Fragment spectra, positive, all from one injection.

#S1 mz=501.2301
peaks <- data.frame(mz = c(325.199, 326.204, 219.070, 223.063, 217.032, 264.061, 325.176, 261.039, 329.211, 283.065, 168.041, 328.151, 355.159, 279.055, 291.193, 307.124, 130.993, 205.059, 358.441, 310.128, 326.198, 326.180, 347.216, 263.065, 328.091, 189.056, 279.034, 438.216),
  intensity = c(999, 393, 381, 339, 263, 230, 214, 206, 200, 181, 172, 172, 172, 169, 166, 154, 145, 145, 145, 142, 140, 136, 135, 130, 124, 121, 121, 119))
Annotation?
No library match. Formula: undetermined. Precursor loses C6H8O6 to 325.199. Eluted at 367 s. CE 15.

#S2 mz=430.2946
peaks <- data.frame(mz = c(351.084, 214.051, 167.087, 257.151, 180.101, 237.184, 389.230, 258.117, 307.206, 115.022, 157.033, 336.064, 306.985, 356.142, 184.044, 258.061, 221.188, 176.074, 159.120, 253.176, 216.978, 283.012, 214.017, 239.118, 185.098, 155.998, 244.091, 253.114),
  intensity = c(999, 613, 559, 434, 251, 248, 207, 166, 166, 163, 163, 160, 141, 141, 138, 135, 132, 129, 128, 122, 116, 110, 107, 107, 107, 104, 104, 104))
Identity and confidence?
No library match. Formula: undetermined. Eluted at 368 s. CE 15.

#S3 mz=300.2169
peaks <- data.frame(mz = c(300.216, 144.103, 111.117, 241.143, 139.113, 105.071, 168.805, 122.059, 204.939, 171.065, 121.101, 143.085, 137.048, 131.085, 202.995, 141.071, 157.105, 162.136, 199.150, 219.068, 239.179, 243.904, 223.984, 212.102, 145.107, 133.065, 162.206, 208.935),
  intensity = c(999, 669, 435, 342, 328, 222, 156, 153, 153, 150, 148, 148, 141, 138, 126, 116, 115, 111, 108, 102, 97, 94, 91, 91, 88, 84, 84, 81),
  ann = c("precursor", "C7H14NO2+", "C8H15+", "C13H21O4+ loss of C3H9N", "C9H15O+", "C8H9+", NA, "C7H8NO+", NA, "C8H11O4+", "C9H13+", "C11H11+", NA, "C10H11+", NA, "C11H9+", NA, NA, "C15H19+", NA, NA, NA, NA, NA, NA, "C9H9O+", NA, NA))
Annotation?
Tentative composition C16H30NO4+. Eluted at 369 s. CE 15.

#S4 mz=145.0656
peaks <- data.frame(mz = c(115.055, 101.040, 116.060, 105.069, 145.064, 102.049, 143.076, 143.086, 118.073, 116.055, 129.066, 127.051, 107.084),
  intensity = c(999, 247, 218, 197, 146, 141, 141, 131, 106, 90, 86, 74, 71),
  ann = c("C9H7+ loss of CH2O", NA, NA, NA, "precursor", NA, NA, NA, NA, NA, NA, NA, NA))
Best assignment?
C10H9O+; most likely C10H8O as [M+H]+. No structure assigned. Eluted at 370 s. CE 15.

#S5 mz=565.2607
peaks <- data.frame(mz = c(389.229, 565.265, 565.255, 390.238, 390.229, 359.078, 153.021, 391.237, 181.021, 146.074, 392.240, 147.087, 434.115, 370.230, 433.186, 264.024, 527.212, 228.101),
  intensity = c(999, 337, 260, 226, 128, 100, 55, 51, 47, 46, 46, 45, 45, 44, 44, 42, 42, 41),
  ann = c("C21H34NaO5+", "precursor", NA, NA, NA, NA, NA, NA, NA, NA, NA, NA, NA, NA, "C21H30NaO8+", NA, NA, NA))
Identity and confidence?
Tentative composition C27H42NaO11+. A better scan would help confirm this. Eluted at 371 s. CE 15.

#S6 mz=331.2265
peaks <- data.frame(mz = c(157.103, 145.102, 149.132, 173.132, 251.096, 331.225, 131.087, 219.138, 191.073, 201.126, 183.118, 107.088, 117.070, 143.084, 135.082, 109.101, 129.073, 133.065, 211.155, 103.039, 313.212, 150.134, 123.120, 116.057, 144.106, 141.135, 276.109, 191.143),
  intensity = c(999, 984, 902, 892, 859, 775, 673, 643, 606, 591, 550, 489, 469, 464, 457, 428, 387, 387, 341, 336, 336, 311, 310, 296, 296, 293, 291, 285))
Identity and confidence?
Ion formula C21H31O3+; adduct and structure open. Eluted at 371 s. CE 15.

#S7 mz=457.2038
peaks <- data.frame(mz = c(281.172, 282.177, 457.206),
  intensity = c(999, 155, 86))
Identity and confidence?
Reads as metal adduct ion. Eluted at 375 s. CE 15.

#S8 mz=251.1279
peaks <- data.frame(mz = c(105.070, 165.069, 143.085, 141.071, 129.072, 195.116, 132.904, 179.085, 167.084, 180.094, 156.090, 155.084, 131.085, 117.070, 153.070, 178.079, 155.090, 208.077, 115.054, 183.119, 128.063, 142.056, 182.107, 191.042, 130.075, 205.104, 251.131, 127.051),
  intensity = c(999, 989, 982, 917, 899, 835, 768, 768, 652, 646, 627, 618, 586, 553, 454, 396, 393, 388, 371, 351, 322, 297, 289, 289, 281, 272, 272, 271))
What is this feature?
Tentative composition C14H19O4+. Eluted at 376 s. CE 15.

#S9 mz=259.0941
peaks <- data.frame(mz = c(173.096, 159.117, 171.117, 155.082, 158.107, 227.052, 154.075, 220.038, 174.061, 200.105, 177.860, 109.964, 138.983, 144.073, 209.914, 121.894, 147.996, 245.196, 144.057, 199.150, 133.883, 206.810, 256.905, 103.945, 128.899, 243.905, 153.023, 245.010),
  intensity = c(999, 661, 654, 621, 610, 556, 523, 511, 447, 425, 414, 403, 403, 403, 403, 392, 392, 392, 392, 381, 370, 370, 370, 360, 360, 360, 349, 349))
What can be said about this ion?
Tentative composition C13H16NaO4+. Another ion of the same compound would help confirm this. Some main peaks are unassigned, so the spectrum may be mixed. Eluted at 378 s. CE 15.

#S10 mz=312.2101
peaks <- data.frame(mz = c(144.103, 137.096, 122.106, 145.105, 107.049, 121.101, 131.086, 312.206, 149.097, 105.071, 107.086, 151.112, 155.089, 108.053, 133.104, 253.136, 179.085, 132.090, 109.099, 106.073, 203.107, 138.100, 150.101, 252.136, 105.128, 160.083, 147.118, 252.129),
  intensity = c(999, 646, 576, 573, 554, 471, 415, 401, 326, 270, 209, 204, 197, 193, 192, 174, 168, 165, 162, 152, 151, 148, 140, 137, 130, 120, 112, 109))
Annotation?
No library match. Formula: undetermined. Precursor loses C3H9N to 253.136. By mass alone: 147.118 C11H15+, 131.086 C10H11+, 107.086 C8H11+, 105.071 C8H9+. Eluted at 378 s. CE 15.

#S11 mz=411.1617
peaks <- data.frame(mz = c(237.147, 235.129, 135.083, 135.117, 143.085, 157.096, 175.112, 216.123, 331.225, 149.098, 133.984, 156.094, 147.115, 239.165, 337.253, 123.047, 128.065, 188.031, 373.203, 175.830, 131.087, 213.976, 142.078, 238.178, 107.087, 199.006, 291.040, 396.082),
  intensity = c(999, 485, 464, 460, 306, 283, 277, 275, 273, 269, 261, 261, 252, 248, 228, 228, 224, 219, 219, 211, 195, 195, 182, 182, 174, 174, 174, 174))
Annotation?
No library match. Formula: undetermined. Precursor loses C6H8O6 to 235.129. By mass alone: 131.087 C10H11+. Eluted at 380 s. CE 15.

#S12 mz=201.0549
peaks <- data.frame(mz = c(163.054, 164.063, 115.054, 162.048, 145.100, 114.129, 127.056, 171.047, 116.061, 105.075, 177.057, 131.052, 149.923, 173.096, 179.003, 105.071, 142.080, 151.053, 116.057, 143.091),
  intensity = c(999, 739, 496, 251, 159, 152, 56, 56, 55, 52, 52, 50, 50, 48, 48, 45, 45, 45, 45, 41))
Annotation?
Tentative composition C12H9O3+. A better scan would help confirm this. Some main peaks are unassigned, so the spectrum may be mixed. Eluted at 384 s. CE 15.

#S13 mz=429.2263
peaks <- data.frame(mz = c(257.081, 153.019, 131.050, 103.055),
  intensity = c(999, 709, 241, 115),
  ann = c("C15H13O4+", "C7H5O4+", "C9H7O+", "C8H7+"))
What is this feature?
Tentative composition C25H33O6+. A better scan would help confirm this. Eluted at 384 s. CE 15.

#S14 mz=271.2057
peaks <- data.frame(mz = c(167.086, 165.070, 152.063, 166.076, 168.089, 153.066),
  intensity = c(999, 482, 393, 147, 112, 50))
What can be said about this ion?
Tentative composition C19H27O+. Another ion of the same compound would help confirm this. Some main peaks are unassigned, so the spectrum may be mixed. Eluted at 385 s. CE 15.

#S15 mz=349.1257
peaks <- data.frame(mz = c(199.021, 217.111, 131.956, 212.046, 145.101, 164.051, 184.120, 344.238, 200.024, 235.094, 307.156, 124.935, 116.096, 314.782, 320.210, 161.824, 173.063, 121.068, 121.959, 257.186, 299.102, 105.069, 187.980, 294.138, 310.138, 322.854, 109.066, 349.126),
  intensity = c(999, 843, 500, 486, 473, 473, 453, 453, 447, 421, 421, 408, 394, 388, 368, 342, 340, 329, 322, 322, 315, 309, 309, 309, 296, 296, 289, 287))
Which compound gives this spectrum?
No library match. Formula: undetermined. By mass alone: 145.101 C11H13+, 109.066 C7H9O+. Eluted at 386 s. CE 15.

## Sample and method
Instrument: Waters SYNAPT G2-S
